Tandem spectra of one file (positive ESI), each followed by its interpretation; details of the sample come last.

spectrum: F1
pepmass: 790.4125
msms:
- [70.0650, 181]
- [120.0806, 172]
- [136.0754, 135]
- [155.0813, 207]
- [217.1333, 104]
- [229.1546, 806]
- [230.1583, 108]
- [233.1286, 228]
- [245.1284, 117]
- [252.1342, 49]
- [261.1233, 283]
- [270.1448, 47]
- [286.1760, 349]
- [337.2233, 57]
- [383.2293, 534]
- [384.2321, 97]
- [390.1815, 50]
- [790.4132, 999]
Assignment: Likely CCC(C)C(NC(=O)C1CCCN1C(=O)CNC(=O)C1CCCN1C(=O)C(Cc1ccccc1)NC(=O)C1CCCN1C(=O)C(N)Cc1ccc(O)cc1)C(=O)O or a close isomer (C41H55N7O9, [M+H]+). Estimated probability 0.73. Retention time: 6.4 min.
Structure candidates for C41H55N7O9 [M+H]+, most likely first: CCC(C)C(NC(=O)C1CCCN1C(=O)CNC(=O)C1CCCN1C(=O)C(Cc1ccccc1)NC(=O)C1CCCN1C(=O)C(N)Cc1ccc(O)cc1)C(=O)O: 0.73; something else: 0.27
Peaks: 70.0650: C4H8N+; 136.0754: C8H10NO+; 155.0813: C7H11N2O2+; 217.1333: C13H17N2O+; 233.1286: C13H17N2O2+; 245.1284: C14H17N2O2+; 252.1342: C12H18N3O3+; 261.1233: C14H17N2O3+; 390.1815: C23H24N3O3+; 790.4132: C41H56N7O9+ precursor

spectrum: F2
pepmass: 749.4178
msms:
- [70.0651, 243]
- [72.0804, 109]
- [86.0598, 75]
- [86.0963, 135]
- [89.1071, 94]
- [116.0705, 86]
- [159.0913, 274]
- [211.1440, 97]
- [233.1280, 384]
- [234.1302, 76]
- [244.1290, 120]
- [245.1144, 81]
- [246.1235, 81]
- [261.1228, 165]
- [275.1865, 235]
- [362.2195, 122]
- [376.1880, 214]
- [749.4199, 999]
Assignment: Small ions: 159.0913 C10H11N2+, 116.0705 C5H10NO2+, 89.1071 C4H13N2+, 86.0963 C5H12N+, 86.0598 C4H8NO+, 72.0804 C4H10N+, 70.0651 C4H8N+. Possible markers: 159.0913 (tryptophan immonium), 86.0963 (leucine or isoleucine immonium), 70.0651 (proline immonium). Retention time: 6.3 min.

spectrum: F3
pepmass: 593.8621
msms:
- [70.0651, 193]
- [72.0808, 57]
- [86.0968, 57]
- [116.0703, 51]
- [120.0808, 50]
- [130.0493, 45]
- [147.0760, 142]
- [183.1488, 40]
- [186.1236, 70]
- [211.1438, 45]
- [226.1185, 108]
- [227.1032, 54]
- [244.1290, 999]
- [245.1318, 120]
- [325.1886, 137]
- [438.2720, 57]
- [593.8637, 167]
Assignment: Small ions: 147.0760 C5H11N2O3+, 116.0703 C5H10NO2+, 86.0968 C5H12N+, 72.0808 C4H10N+, 70.0651 C4H8N+. Possible markers: 70.0651 (proline immonium). Retention time: 6.4 min.

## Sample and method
Sample origin: Burkholderia
Acquired on: impact
Sample metadata: strain: Burkholderia thailandensis E264; time: 24 h; medium: LB; extract: solid-phase extraction
Data set: Burkholderia trimethoprim LB
